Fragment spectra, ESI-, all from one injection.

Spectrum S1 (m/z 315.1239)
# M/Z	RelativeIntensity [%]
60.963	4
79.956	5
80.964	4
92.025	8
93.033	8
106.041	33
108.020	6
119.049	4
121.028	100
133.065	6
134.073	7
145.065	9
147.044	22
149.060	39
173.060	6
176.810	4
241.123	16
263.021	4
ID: Tentative composition C18H19O5-. Observed at 3.4 min. Collision energy 60.

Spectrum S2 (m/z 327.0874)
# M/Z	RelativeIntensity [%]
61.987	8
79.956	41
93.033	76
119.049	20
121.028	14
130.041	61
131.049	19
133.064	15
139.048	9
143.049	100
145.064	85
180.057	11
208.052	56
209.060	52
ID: C18H15O6-; most likely C18H16O6 as [M-H]-. No structure assigned. Observed at 3.4 min. Collision energy 60.

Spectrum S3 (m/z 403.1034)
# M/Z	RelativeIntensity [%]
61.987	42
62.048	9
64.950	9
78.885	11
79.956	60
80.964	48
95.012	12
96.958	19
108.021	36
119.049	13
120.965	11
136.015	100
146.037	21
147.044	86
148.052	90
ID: Tentative composition C20H19O9-. Another ion of the same compound would help confirm this. Much of the strong signal is not assigned to this ion. Observed at 3.4 min. Collision energy 60.

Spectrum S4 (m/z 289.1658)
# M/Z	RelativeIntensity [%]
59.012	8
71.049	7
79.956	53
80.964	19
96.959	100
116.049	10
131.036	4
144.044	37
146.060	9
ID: Tentative composition C14H25O6-. This scan alone may not settle the call. Much of the strong signal is not assigned to this ion. Observed at 3.3 min. Collision energy 60.

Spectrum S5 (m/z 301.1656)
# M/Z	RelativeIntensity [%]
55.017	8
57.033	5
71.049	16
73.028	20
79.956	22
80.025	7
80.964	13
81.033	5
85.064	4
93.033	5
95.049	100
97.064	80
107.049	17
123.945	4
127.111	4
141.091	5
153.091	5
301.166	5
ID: C15H25O6-; most likely C15H26O6 as [M-H]-. No structure assigned. Observed at 3.3 min. Collision energy 60.

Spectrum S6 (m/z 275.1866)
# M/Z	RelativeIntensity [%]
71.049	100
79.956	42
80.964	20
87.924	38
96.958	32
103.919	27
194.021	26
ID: Tentative composition C14H27O5-. This scan alone may not settle the call. Much of the strong signal is not assigned to this ion. Observed at 3.4 min. Collision energy 60.

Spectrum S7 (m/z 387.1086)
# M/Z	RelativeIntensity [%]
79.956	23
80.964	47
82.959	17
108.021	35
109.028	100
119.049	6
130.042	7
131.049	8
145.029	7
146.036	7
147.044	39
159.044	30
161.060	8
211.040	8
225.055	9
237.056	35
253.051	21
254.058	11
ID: Tentative composition C20H19O8-. Another ion of the same compound would help confirm this. Observed at 3.4 min. Collision energy 60.

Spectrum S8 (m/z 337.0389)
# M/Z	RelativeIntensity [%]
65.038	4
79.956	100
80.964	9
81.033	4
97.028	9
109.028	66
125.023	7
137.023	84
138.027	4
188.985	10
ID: C15H13O7S-; most likely C15H14O7S as [M-H]-. No structure assigned. Observed at 3.4 min. Collision energy 60.

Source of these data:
Mass spectrometer: Thermo Q Exactive Orbitrap
Run type: pooled QC
Run details: material: Feces; chromatography: Reversed phase; ACQUITY UPLC HSS T3 (100 x 2.1mm, 1.8um); duration: 2 weeks
Title: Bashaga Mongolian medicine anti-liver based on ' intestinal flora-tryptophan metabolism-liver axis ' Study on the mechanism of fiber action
